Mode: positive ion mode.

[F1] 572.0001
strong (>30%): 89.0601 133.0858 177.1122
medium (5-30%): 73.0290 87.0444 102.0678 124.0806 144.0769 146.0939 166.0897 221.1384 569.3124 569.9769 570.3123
Fragments with one fitting formula: 89.0601 C4H9O2+, 87.0444 C4H7O2+, 73.0290 C3H5O2+. Possible markers: 89.0601 (polyethylene glycol unit). Eluted at 4.9 min.

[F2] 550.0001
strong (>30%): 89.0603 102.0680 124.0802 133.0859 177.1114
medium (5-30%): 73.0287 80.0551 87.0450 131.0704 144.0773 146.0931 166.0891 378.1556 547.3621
Fragments with one fitting formula: 89.0603 C4H9O2+, 87.0450 C4H7O2+, 73.0287 C3H5O2+. Possible markers: 89.0603 (polyethylene glycol unit). Eluted at 4.9 min.

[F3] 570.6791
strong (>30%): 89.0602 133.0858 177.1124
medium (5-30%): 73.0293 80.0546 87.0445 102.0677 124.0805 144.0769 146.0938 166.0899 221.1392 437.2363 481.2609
Fragments with one fitting formula: 89.0602 C4H9O2+, 87.0445 C4H7O2+, 73.0293 C3H5O2+. Possible markers: 89.0602 (polyethylene glycol unit). Eluted at 4.9 min.

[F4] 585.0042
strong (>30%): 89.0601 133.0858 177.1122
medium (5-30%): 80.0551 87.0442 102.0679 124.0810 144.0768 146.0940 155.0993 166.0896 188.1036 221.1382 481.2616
Fragments with one fitting formula: 89.0601 C4H9O2+, 87.0442 C4H7O2+. Possible markers: 89.0601 (polyethylene glycol unit). Eluted at 4.9 min.

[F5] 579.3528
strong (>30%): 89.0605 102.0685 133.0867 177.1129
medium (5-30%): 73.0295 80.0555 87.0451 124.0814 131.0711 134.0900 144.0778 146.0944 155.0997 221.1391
Fragments with one fitting formula: 89.0605 C4H9O2+, 87.0451 C4H7O2+, 73.0295 C3H5O2+. Possible markers: 89.0605 (polyethylene glycol unit). Eluted at 4.9 min.

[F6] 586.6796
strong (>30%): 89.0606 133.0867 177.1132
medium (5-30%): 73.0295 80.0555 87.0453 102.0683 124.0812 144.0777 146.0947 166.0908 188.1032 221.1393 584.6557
Fragments with one fitting formula: 89.0606 C4H9O2+, 87.0453 C4H7O2+, 73.0295 C3H5O2+. Possible markers: 89.0606 (polyethylene glycol unit). Eluted at 4.9 min.

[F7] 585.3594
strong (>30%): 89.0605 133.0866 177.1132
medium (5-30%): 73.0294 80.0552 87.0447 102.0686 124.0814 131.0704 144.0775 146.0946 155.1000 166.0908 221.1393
Fragments with one fitting formula: 89.0605 C4H9O2+, 87.0447 C4H7O2+, 73.0294 C3H5O2+. Possible markers: 89.0605 (polyethylene glycol unit). Eluted at 4.9 min.

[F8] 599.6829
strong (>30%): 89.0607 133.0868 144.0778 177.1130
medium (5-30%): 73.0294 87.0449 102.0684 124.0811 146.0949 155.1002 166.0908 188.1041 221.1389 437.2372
Fragments with one fitting formula: 89.0607 C4H9O2+, 87.0449 C4H7O2+, 73.0294 C3H5O2+. Possible markers: 89.0607 (polyethylene glycol unit). Eluted at 5.0 min.

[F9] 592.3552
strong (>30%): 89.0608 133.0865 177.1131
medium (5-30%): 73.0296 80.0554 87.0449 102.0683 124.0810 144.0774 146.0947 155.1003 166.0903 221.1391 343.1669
Fragments with one fitting formula: 89.0608 C4H9O2+, 87.0449 C4H7O2+, 73.0296 C3H5O2+. Possible markers: 89.0608 (polyethylene glycol unit). Eluted at 5.0 min.

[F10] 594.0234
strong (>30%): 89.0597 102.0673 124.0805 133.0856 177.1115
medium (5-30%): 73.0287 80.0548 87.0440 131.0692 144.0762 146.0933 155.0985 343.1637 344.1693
Fragments with one fitting formula: 89.0597 C4H9O2+, 87.0440 C4H7O2+, 73.0287 C3H5O2+. Possible markers: 89.0597 (polyethylene glycol unit). Eluted at 5.0 min.

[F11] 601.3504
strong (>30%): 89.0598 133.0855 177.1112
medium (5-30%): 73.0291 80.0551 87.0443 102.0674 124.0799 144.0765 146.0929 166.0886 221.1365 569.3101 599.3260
Fragments with one fitting formula: 89.0598 C4H9O2+, 87.0443 C4H7O2+, 73.0291 C3H5O2+. Possible markers: 89.0598 (polyethylene glycol unit). Eluted at 5.0 min.

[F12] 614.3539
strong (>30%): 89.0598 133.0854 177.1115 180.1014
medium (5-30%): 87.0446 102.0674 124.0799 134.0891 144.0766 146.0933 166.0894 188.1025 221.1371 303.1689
Fragments with one fitting formula: 89.0598 C4H9O2+, 87.0446 C4H7O2+. Possible markers: 89.0598 (polyethylene glycol unit). Eluted at 5.0 min.

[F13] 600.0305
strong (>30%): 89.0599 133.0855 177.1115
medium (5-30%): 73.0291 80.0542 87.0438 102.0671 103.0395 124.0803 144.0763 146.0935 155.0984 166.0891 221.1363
Fragments with one fitting formula: 103.0395 C4H7O3+, 89.0599 C4H9O2+, 87.0438 C4H7O2+, 73.0291 C3H5O2+. Possible markers: 89.0599 (polyethylene glycol unit). Eluted at 5.0 min.

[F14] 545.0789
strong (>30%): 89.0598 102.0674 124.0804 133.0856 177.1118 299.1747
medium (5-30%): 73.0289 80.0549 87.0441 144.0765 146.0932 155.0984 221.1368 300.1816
Fragments with one fitting formula: 89.0598 C4H9O2+, 87.0441 C4H7O2+, 73.0289 C3H5O2+. Possible markers: 89.0598 (polyethylene glycol unit). Eluted at 5.1 min.

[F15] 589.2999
strong (>30%): 464.2168 [C26H30N3O5+] 465.2225 466.2296
medium (5-30%): 299.1380 [C17H19N2O3+] 346.1910 [C22H24N3O+] 348.2059 [C22H26N3O+] 349.2095 392.1957 [C23H26N3O3+] 405.2048 406.2119 [C24H28N3O3+] 421.2349 447.2137 [C28H31O5+] 467.2340 589.2996 [C33H41N4O6+ (precursor)]
Likely formula C33H40N4O6 ([M+H]+, ion C33H41N4O6+). Class: Tetrapyrroles and derivatives. Eluted at 5.1 min.
Chance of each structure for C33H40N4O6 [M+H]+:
CC=C1C(=CC2=NC(=Cc3[nH]c(CC4NC(=O)C(CC)=C4C)c(C)c3CCC(=O)O)C(CCC(=O)O)=C2C)NC(=O)C1C (in silico) 0.13
other 0.87

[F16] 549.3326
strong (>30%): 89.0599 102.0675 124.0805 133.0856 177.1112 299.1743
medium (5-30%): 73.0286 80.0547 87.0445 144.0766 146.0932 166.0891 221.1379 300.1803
Fragments with one fitting formula: 89.0599 C4H9O2+, 87.0445 C4H7O2+, 73.0286 C3H5O2+. Possible markers: 89.0599 (polyethylene glycol unit). Eluted at 5.1 min.

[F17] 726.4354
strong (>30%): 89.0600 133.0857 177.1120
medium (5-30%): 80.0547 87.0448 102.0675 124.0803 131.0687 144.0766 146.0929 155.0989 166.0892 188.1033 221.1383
Fragments with one fitting formula: 89.0600 C4H9O2+, 87.0448 C4H7O2+. Possible markers: 89.0600 (polyethylene glycol unit). Eluted at 5.1 min.

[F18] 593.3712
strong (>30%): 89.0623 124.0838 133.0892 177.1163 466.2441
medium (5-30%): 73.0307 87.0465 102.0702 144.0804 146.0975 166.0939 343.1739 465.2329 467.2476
Fragments with one fitting formula: 146.0975 C10H12N+, 144.0804 C10H10N+. Eluted at 5.2 min.

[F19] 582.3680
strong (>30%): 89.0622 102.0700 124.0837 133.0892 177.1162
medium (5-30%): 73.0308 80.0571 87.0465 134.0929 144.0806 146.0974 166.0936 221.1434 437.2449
Fragments with one fitting formula: 146.0974 C10H12N+, 144.0806 C10H10N+. Eluted at 5.2 min.

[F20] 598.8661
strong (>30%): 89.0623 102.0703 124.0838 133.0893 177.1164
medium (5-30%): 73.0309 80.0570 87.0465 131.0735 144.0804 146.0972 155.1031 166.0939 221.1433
Fragments with one fitting formula: 146.0972 C10H12N+, 144.0804 C10H10N+. Eluted at 5.2 min.

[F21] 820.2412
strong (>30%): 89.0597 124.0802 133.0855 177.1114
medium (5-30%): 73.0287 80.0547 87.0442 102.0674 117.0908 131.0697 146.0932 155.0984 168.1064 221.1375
Fragments with one fitting formula: 89.0597 C4H9O2+, 87.0442 C4H7O2+, 73.0287 C3H5O2+. Possible markers: 89.0597 (polyethylene glycol unit). Eluted at 5.4 min.

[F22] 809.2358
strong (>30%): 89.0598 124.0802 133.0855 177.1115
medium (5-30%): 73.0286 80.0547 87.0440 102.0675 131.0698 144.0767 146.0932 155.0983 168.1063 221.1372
Fragments with one fitting formula: 89.0598 C4H9O2+, 87.0440 C4H7O2+, 73.0286 C3H5O2+. Possible markers: 89.0598 (polyethylene glycol unit). Eluted at 5.4 min.

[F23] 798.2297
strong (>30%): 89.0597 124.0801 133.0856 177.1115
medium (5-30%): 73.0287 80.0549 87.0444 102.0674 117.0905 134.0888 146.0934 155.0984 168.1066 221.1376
Fragments with one fitting formula: 89.0597 C4H9O2+, 87.0444 C4H7O2+, 73.0287 C3H5O2+. Possible markers: 89.0597 (polyethylene glycol unit). Eluted at 5.4 min.

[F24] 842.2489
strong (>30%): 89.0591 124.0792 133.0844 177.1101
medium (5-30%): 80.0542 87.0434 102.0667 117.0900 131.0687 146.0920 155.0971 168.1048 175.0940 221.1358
Fragments with one fitting formula: 89.0591 C4H9O2+, 87.0434 C4H7O2+. Possible markers: 89.0591 (polyethylene glycol unit). Eluted at 5.4 min.

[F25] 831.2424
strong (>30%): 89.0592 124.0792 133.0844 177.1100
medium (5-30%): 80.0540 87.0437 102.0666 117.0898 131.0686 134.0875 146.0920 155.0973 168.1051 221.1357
Fragments with one fitting formula: 89.0592 C4H9O2+, 87.0437 C4H7O2+. Possible markers: 89.0592 (polyethylene glycol unit). Eluted at 5.5 min.

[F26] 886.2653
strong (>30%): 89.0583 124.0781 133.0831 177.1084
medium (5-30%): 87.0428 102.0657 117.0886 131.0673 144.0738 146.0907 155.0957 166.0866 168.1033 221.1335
Fragments with one fitting formula: 87.0428 C4H7O2+. Eluted at 5.5 min.

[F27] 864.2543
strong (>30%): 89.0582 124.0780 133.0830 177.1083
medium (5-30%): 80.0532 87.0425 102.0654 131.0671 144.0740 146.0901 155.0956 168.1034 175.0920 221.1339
Fragments with one fitting formula: 102.0654 C3H8N3O+. Eluted at 5.5 min.

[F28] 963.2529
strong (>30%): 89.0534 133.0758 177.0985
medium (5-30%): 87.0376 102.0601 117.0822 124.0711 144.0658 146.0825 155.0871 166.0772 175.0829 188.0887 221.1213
Fragments with one fitting formula: 144.0658 C6H10NO3+, 133.0758 C8H9N2+. Eluted at 5.5 min.

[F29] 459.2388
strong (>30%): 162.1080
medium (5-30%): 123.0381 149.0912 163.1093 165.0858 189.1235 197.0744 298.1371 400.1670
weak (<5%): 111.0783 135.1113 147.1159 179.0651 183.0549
Neutral losses: C3H9N to 400.1670. Fragments with one fitting formula: 149.0912 C5H13N2O3+. Eluted at 5.7 min.

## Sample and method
Source: Homo sapiens
Mass spectrometer: maXis
Extract: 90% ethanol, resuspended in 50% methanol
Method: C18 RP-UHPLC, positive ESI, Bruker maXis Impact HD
Material: feces (swab extract)
Dataset: feeding study
Accession: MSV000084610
